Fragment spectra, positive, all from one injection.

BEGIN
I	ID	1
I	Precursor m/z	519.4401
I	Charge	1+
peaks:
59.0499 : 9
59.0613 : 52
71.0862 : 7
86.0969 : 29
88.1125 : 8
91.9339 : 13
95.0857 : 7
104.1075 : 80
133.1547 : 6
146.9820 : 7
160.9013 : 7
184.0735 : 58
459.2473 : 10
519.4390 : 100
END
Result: By mass alone: 104.1075 C5H14NO+, 95.0857 C7H11+, 88.1125 C5H14N+, 86.0969 C5H12N+, 71.0862 C5H11+, 59.0613 C2H7N2+, 59.0499 C3H7O+. RT 5.0 min.

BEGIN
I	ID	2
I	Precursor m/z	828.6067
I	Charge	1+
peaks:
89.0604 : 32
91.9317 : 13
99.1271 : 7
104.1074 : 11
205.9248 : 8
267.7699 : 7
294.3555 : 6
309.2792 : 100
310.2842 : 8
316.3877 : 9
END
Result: Tentatively CCCCCCCCC=CCCCCCCCC(=O)OCCOCCOCCOCCOCCOCCOCCOCCOCCOCCOCCOCCO or a related isomer (C42H82O14, [M+NH4]+). This scan alone may not settle the call. (p = 0.62). RT 5.0 min.
Fragment ions: 89.0604 = C4H9O2+; 309.2792 = C20H37O2+
Candidates for C42H82O14 [M+NH4]+, with the chance of each: CCCCCCCCC=CCCCCCCCC(=O)OCCOCCOCCOCCOCCOCCOCCOCCOCCOCCOCCOCCO (0.62); something else (0.38)

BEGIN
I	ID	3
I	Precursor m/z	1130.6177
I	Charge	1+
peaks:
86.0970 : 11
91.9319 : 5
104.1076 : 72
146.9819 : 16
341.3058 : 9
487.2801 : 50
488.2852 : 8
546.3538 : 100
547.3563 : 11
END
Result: By mass alone: 104.1076 C5H14NO+, 86.0970 C5H12N+. RT 5.0 min.

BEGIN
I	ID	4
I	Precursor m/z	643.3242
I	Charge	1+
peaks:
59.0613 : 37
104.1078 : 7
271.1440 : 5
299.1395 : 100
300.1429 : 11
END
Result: By mass alone: 104.1078 C5H14NO+, 59.0613 C2H7N2+. RT 5.0 min.

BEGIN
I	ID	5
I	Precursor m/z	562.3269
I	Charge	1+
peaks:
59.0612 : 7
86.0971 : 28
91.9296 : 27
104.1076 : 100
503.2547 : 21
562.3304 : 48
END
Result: A weak lead: LPC 18:0, C26H54NO7P, [M+K]+. (p = 0.55). RT 5.0 min.
Fragment ions: 86.0971 = C5H12N+; 104.1076 = C5H14NO+; 503.2547 = C23H45KO7P+ (C3H9N lost); 562.3304 = C26H54KNO7P+ (precursor)

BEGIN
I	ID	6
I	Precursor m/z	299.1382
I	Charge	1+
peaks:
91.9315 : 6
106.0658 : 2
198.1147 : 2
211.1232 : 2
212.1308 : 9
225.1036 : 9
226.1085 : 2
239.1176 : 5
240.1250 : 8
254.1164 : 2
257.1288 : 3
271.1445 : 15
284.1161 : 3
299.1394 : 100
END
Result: Losses from the precursor: CO to 271.1445, C2H2O to 257.1288, CH3NO to 254.1164, C2H4O2 to 239.1176. Candidate ion formulas, none certain: C17H19N2O3+, score 0.66. Top candidate: [M+H]+ of C17H18N2O3. Under C17H19N2O3+: peaks explained: 271.1445 C16H19N2O2+, 257.1288 C15H17N2O2+, 239.1176 C15H15N2O+, 225.1036 C14H13N2O+, 211.1232 C14H15N2+, 106.0658 C7H8N+. RT 5.1 min.

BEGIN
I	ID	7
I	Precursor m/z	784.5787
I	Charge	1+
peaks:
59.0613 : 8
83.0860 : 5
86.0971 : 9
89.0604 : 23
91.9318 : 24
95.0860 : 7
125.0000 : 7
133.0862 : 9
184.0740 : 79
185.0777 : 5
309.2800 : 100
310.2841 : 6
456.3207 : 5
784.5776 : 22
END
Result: By mass alone: 95.0860 C7H11+, 89.0604 C4H9O2+, 86.0971 C5H12N+, 83.0860 C6H11+, 59.0613 C2H7N2+. RT 5.1 min.

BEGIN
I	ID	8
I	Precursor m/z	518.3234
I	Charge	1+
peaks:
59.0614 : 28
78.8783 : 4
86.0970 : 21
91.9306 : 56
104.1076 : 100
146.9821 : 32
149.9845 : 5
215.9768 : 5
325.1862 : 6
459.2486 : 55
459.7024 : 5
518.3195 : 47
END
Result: A weak lead: LPC 16:0, C24H50NO7P, [M+Na]+. (p = 0.69). RT 5.1 min.
Fragment ions: 86.0970 = C5H12N+; 104.1076 = C5H14NO+; 146.9821 = C2H5NaO4P+; 459.2486 = C21H41NaO7P+ (C3H9N lost); 518.3195 = C24H50NNaO7P+ (precursor)

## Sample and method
Organism: Homo sapiens
Instrument: Q-Exactive
Preparation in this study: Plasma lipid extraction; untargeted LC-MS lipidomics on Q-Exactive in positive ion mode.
Clinical group: early-stage lung cancer
Material: plasma
Method: positive mode LC-MS, Q-Exactive
Dataset: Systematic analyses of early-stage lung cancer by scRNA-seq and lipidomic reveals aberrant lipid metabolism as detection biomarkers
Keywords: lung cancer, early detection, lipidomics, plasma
